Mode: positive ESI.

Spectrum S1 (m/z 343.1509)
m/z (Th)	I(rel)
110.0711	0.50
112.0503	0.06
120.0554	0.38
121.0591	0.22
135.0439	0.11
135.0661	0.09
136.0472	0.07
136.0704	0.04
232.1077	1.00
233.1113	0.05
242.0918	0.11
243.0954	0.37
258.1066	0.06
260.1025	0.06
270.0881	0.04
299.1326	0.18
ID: Ranked ion formulas (unconfirmed): C16H19N6O3+ (70% of fragment height). Small ions: 135.0661 C6H7N4+, 120.0554 C6H6N3+, 112.0503 C4H6N3O+, 110.0711 C5H8N3+. Commonly read as 110.0711 (histidine immonium), though other structures fit. Eluted at 1.8 min.

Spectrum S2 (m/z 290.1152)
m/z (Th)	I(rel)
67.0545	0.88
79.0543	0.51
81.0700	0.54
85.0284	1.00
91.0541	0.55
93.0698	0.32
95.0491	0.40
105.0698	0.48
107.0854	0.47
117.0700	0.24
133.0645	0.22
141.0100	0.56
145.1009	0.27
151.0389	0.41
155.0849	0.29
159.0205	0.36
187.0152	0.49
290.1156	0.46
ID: Ranked ion formulas (unconfirmed): C12H21NO5P+ (100% of fragment height); C13H21ClNO4+ (100% of fragment height). Small ions: 155.0849 C12H11+, 145.1009 C11H13+, 117.0700 C9H9+, 107.0854 C8H11+, 105.0698 C8H9+, 95.0491 C6H7O+, 93.0698 C7H9+, 91.0541 C7H7+, 85.0284 C4H5O2+, 81.0700 C6H9+, 79.0543 C6H7+, 67.0545 C5H7+. Commonly read as 91.0541 (benzyl or tropylium), though other structures fit. Eluted at 2.0 min.

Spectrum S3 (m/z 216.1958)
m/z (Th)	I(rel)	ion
67.0545	0.14	C5H7+ (C7H19NO2 lost)
69.0701	0.09	C5H9+ (C7H17NO2 lost)
74.0603	0.08	C3H8NO+ (C9H18O lost)
79.0543	0.12	C6H7+ (C6H19NO2 lost)
81.0700	0.29	C6H9+ (C6H17NO2 lost)
93.0698	0.14	C7H9+ (C5H17NO2 lost)
95.0854	0.30	C7H11+ (C5H15NO2 lost)
107.0854	0.09	C8H11+ (C4H15NO2 lost)
121.1010	0.17
158.0710	0.08
174.0547	0.09
180.1745	0.08	C12H22N+ (2 H2O lost)
186.0661	0.08
189.0656	0.41
190.0496	0.07
198.0934	0.08
198.1849	0.56	C12H24NO+ (H2O lost)
216.1952	1.00	C12H26NO2+ (precursor)
ID: Ion C12H26NO2+, likely [M+H]+ of C12H25NO2; structure open. Eluted at 2.4 min.

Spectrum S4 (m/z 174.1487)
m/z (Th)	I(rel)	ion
55.0547	0.04	C4H7+ (C5H13NO2 lost)
69.0701	0.15	C5H9+ (C4H11NO2 lost)
81.0699	0.04	C6H9+ (C3H11NO2 lost)
93.0698	0.08	C7H9+ (C2H11NO2 lost)
95.0854	0.04	C7H11+ (C2H9NO2 lost)
97.1011	0.08	C7H13+ (C2H7NO2 lost)
121.1010	0.08
139.1115	0.05	C9H15O+ (H2O + NH3 lost)
156.1382	1.00	C9H18NO+ (H2O lost)
174.1487	0.41	C9H20NO2+ (precursor)
ID: Tentatively 9-aminononanoic acid, NCCCCCCCCC(=O)O (C9H19NO2, [M+H]+). Eluted at 1.9 min.
Chance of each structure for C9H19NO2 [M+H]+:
- 9-aminononanoic acid, NCCCCCCCCC(=O)O, p=0.68
- something else, p=0.32

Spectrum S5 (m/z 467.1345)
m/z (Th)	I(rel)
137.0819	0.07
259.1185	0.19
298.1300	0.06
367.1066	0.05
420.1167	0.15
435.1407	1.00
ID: Tentative composition C18H23N6O7S+. This ion alone may not settle the call. Eluted at 2.3 min.

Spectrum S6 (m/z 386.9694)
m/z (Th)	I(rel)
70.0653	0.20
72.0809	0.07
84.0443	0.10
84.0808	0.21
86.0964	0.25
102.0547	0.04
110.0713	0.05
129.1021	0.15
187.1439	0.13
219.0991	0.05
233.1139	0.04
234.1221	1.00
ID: Small ions: 129.1021 C6H13N2O+, 86.0964 C5H12N+, 84.0808 C5H10N+, 84.0443 C4H6NO+, 72.0809 C4H10N+, 70.0653 C4H8N+. Commonly read as 86.0964 (leucine or isoleucine immonium), 84.0808 (lysine or pipecolate immonium), 70.0653 (proline immonium), though other structures fit. Eluted at 2.2 min.

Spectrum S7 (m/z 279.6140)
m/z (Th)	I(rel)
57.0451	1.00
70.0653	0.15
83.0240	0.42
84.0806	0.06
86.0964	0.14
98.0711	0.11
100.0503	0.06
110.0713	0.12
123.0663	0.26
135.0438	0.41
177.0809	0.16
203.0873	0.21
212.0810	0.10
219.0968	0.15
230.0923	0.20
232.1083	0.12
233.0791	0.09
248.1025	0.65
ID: Small ions: 70.0653 C4H8N+. Eluted at 2.2 min.

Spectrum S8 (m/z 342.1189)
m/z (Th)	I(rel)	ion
70.0654	0.06	C4H8N+
84.0808	0.05	C5H10N+
86.0965	0.08
96.0554	0.08	C4H6N3+
110.0713	0.04	C5H8N3+
120.0555	0.18	C6H6N3+
134.0712	0.04	C7H8N3+
135.0443	0.07	C8H7O2+
135.0663	0.42	C6H7N4+
136.0701	0.15
160.0615	0.04	C7H6N5+ (C9H10O4 lost)
220.0827	0.12	C9H10N5O2+ (C7H6O2 lost)
242.0921	0.09	C13H12N3O2+ (C3H4N2O2 lost)
256.1079	0.06	C14H14N3O2+ (C2H2N2O2 lost)
257.1030	0.46	C13H13N4O2+ (C3H3NO2 lost)
258.1063	1.00
282.0980	0.09	C14H12N5O2+ (C2H4O2 lost)
ID: Ion C16H16N5O4+, likely [M+H]+ of C16H15N5O4; structure open. Eluted at 2.3 min.
Chance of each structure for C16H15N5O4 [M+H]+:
- CNC1=NC(=Nc2nc(Cc3ccc4c(c3)OCO4)cn2C)C(=O)O1, p=0.30
- clathridine A, CN1C(=O)N=C(Nc2nc(Cc3ccc4c(c3)OCO4)cn2C)C1=O, p=0.19
- Cn1c(=O)c2c(nc3n2CC(c2ccc4c(c2)OCO4)N3)n(C)c1=O (in silico), p=0.03
- something else, p=0.48

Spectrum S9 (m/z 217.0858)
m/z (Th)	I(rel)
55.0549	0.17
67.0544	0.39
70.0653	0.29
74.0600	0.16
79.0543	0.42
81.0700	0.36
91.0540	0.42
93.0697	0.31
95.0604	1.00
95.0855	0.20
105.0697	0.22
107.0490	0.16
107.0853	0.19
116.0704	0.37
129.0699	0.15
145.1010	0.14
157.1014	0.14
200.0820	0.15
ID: Small ions: 157.1014 C12H13+, 145.1010 C11H13+, 129.0699 C10H9+, 107.0853 C8H11+, 107.0490 C7H7O+, 105.0697 C8H9+, 95.0855 C7H11+, 95.0604 C5H7N2+, 93.0697 C7H9+, 91.0540 C7H7+, 81.0700 C6H9+, 79.0543 C6H7+, 74.0600 C3H8NO+, 70.0653 C4H8N+, 67.0544 C5H7+. Commonly read as 91.0540 (benzyl or tropylium), 70.0653 (proline immonium), though other structures fit. Eluted at 2.6 min.

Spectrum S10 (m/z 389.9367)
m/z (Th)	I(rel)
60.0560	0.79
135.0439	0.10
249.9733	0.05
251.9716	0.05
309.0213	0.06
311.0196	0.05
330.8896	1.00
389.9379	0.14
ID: Tentative composition C11H12Br2N5O+. What was isolated is the M+2 isotope of that ion. Eluted at 2.5 min.

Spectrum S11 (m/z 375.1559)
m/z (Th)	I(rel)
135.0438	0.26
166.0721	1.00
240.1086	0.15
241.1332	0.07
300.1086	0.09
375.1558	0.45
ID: Ranked ion formulas (unconfirmed): C20H19N6O2+ (79% of fragment height). Small ions: 166.0721 C6H8N5O+. Eluted at 2.4 min.

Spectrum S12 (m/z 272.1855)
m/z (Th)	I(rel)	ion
58.0655	0.85	C3H8N+
67.0544	0.05	C5H7+
70.0653	0.05	C4H8N+
81.0698	0.15	C6H9+ (C8H17NO4 lost)
84.0807	0.12	C5H10N+ (C9H16O4 lost)
93.0697	0.05	C7H9+ (C7H17NO4 lost)
95.0853	0.06	C7H11+ (C7H15NO4 lost)
107.0850	0.04	C8H11+ (C6H15NO4 lost)
115.0385	0.05	C5H7O3+ (C9H19NO lost)
123.1166	0.25	C9H15+ (C5H11NO4 lost)
135.0437	0.05	C8H7O2+ (C6H19NO2 lost)
140.1430	0.08	C9H18N+ (C5H8O4 lost)
149.0819	0.44
150.0861	0.35
210.1847	0.04	C13H24NO+ (CH2O3 lost)
236.1646	0.06	C14H22NO2+ (2 H2O lost)
254.1754	0.10	C14H24NO3+ (H2O lost)
272.1854	1.00	C14H26NO4+ (precursor)
ID: Ion C14H26NO4+, likely [M+H]+ of C14H25NO4; structure open. Eluted at 2.1 min.
Chance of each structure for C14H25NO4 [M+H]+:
- CC1(C)CC(OC(=O)CCCC(=O)O)CC(C)(C)N1, p=0.36
- CC(CC(=O)OC1CC(C)(C)NC(C)(C)C1)C(=O)O, p=0.05
- COC(=O)CCC(=O)OC1CC(C)(C)NC(C)(C)C1, p=0.05
- something else, p=0.54

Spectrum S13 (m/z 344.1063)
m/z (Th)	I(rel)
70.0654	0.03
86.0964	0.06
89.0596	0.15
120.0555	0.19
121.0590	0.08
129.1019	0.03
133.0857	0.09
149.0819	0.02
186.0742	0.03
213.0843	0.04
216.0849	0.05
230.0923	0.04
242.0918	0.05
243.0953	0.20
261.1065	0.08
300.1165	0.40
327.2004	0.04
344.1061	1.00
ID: Mass differences fit CO2 to 300.1165. Small ions: 149.0819 C7H9N4+, 133.0857 C6H13O3+, 129.1019 C6H13N2O+, 120.0555 C6H6N3+, 89.0596 C4H9O2+, 86.0964 C5H12N+, 70.0654 C4H8N+. Commonly read as 133.0857 (polyethylene glycol unit), 89.0596 (polyethylene glycol unit), though other structures fit. Eluted at 2.3 min.

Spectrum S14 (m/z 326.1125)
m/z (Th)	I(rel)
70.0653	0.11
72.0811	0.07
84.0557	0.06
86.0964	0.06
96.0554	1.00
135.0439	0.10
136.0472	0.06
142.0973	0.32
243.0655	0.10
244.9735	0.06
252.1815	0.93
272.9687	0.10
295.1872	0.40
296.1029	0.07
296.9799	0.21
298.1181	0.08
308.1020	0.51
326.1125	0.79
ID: Mass differences fit H2O to 308.1020. Small ions: 142.0973 C6H12N3O+, 96.0554 C4H6N3+, 86.0964 C5H12N+, 84.0557 C3H6N3+, 72.0811 C4H10N+, 70.0653 C4H8N+. Eluted at 2.0 min.

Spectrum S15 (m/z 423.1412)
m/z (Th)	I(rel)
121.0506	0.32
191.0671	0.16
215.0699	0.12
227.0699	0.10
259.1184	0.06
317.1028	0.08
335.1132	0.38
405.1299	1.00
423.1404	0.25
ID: Ranked ion formulas (unconfirmed): C20H19N6O5+ (95% of fragment height). If right, neutral C20H18N6O5, [M+H]+. Assuming C20H19N6O5+: fragments: 405.1299 C20H17N6O4+, 335.1132 C18H15N4O3+, 317.1028 C18H13N4O2+, 259.1184 C13H15N4O2+, 227.0699 C14H11O3+, 215.0699 C13H11O3+, 191.0671 C7H7N6O+, 121.0506 C5H5N4+. Mass differences fit H2O to 405.1299. Eluted at 2.4 min.

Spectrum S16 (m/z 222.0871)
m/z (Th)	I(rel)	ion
67.0544	0.04	C5H7+ (C5H5N3O3 lost)
70.0652	0.04	C4H8N+ (C6H4N2O3 lost)
79.0542	0.05	C6H7+ (C4H5N3O3 lost)
81.0337	0.04	C5H5O+ (C5H7N3O2 lost)
81.0701	0.04	C6H9+ (C4H3N3O3 lost)
84.0808	0.04
91.0540	0.05	C7H7+ (C3H5N3O3 lost)
93.0698	0.05	C7H9+ (C3H3N3O3 lost)
105.0696	0.05	C8H9+ (C2H3N3O3 lost)
107.0490	0.17	C7H7O+ (C3H5N3O2 lost)
117.0695	0.04	C9H9+ (CH3N3O3 lost)
129.1021	0.04
145.1010	0.05
149.0231	0.33	C8H5O3+ (C2H7N3 lost)
163.0741	0.04	C8H9N3O+•
169.1006	0.04
193.0552	0.04
222.0870	1.00	C10H12N3O3+ (precursor)
ID: Tentative composition C10H12N3O3+. Eluted at 2.1 min.

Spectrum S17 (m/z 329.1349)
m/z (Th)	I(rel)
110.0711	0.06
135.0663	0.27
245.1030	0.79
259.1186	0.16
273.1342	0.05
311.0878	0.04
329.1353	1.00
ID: Small ions: 135.0663 C6H7N4+, 110.0711 C5H8N3+. Eluted at 2.4 min.

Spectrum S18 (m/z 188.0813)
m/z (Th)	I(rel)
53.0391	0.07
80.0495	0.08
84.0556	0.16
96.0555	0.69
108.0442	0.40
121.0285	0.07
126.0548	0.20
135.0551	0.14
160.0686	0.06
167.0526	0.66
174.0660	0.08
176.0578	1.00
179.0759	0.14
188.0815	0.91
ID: Small ions: 108.0442 C6H6NO+, 96.0555 C4H6N3+, 84.0556 C3H6N3+, 80.0495 C5H6N+. Eluted at 2.2 min.

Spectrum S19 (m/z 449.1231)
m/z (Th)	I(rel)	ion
120.0554	0.03	C6H6N3+
135.0445	0.03
135.0663	0.32	C6H7N4+
257.1029	0.64
260.1023	0.03
310.1184	0.03	C17H16N3O3+ (CH5N3O3S lost)
327.0865	0.05	C11H15N6O4S+ (C7H6O2 lost)
341.1355	0.06	C16H17N6O3+ (C2H4O3S lost)
449.1238	1.00	C18H21N6O6S+ (precursor)
ID: Tentatively CN1C(=O)C(=Nc2nc(Cc3ccc4c(c3)OCO4)cn2C)NC1=NCCS(=O)(=O)O or a related isomer (C18H20N6O6S, [M+H]+). Class: Carboxylic acids and derivatives. Eluted at 2.3 min.
Chance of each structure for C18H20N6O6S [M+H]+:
- CN1C(=O)C(=Nc2nc(Cc3ccc4c(c3)OCO4)cn2C)NC1=NCCS(=O)(=O)O, p=0.28
- something else, p=0.72

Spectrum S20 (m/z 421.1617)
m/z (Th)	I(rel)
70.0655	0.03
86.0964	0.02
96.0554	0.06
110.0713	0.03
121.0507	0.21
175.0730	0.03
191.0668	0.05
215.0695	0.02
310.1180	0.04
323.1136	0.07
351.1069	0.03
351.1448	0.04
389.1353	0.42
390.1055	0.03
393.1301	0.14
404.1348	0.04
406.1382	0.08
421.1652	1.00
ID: Ranked ion formulas (unconfirmed): C21H21N6O4+ (85% of fragment height). Mass differences fit C2H4 to 393.1301, CH4O to 389.1353. Small ions: 121.0507 C5H5N4+, 110.0713 C5H8N3+, 96.0554 C4H6N3+, 70.0655 C4H8N+. Eluted at 2.3 min.

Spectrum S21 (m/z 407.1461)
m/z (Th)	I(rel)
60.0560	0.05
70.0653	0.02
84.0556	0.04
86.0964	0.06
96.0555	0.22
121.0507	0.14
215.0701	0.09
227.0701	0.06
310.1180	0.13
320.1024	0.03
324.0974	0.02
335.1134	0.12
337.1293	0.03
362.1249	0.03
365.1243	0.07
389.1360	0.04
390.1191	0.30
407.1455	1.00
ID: Ranked ion formulas (unconfirmed): C20H19N6O4+ (100% of fragment height). If right, neutral C20H18N6O4, [M+H]+. Assuming C20H19N6O4+: main product ions: 390.1191 C20H16N5O4+, 389.1360 C20H17N6O3+, 365.1243 C19H17N4O4+, 362.1249 C19H16N5O3+, 337.1293 C18H17N4O3+, 335.1134 C18H15N4O3+, 324.0974 C17H14N3O4+, 320.1024 C18H14N3O3+, 310.1180 C17H16N3O3+, 227.0701 C14H11O3+, 215.0701 C13H11O3+, 121.0507 C5H5N4+, 96.0555 C4H6N3+, 84.0556 C3H6N3+, 70.0653 C4H8N+. Mass differences fit NH3 to 390.1191, H2O to 389.1360, CH3NO to 362.1249. Eluted at 2.4 min.

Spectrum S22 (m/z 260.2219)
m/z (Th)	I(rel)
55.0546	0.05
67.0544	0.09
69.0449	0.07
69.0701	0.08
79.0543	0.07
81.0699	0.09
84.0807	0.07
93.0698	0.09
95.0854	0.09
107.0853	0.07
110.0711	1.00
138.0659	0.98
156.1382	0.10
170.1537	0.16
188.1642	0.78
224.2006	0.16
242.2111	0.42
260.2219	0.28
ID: Tentative composition C14H30NO3+. Eluted at 2.3 min.

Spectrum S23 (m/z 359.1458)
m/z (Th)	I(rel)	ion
110.0711	0.08	C5H8N3+
120.0555	0.07	C6H6N3+
135.0439	0.06	C8H7O2+
137.0820	0.51	C6H9N4+
149.0820	0.06	C7H9N4+
259.1187	1.00	C13H15N4O2+ (C3H4N2O2 lost)
271.1186	0.32	C14H15N4O2+ (C2H4N2O2 lost)
284.1138	0.22	C14H14N5O2+ (C2H5NO2 lost)
298.1295	0.16	C15H16N5O2+ (CH3NO2 lost)
315.1560	0.27	C15H19N6O2+ (CO2 lost)
ID: Tentative composition C16H19N6O4+. This ion alone may not settle the call. Eluted at 2.1 min.

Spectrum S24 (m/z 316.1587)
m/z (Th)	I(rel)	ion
70.0653	0.05	C4H8N+
110.0712	0.06	C5H8N3+
120.0555	0.04	C6H6N3+ (C10H16N2S lost)
121.0508	0.14	C5H5N4+ (C11H17NS lost)
135.0440	0.06
137.0820	0.34	C6H9N4+ (C10H13NS lost)
138.0862	0.15
259.1187	0.20
260.1219	1.00	C14H18N3S+ (C2H4N2 lost)
272.1216	0.34	C15H18N3S+ (CH4N2 lost)
274.1383	0.04
285.1169	0.21	C15H17N4S+ (CH5N lost)
288.0654	0.04
299.1323	0.16	C16H19N4S+ (NH3 lost)
316.1584	0.41	C16H22N5S+ (precursor)
ID: Tentative composition C16H22N5S+. Eluted at 2.6 min.

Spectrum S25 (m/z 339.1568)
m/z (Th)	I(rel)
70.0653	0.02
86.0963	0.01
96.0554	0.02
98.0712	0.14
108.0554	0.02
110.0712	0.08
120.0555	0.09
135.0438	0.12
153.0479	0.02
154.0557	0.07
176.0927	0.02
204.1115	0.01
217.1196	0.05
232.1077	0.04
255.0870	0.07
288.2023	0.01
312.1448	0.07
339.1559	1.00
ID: Mass differences fit HCN to 312.1448. Small ions: 120.0555 C6H6N3+, 110.0712 C5H8N3+, 108.0554 C5H6N3+, 98.0712 C4H8N3+, 96.0554 C4H6N3+, 86.0963 C5H12N+, 70.0653 C4H8N+. Commonly read as 110.0712 (histidine immonium), though other structures fit. Eluted at 2.5 min.

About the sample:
Source given for the study: environmental samples
Mass spectrometer: Q Exactive
Method: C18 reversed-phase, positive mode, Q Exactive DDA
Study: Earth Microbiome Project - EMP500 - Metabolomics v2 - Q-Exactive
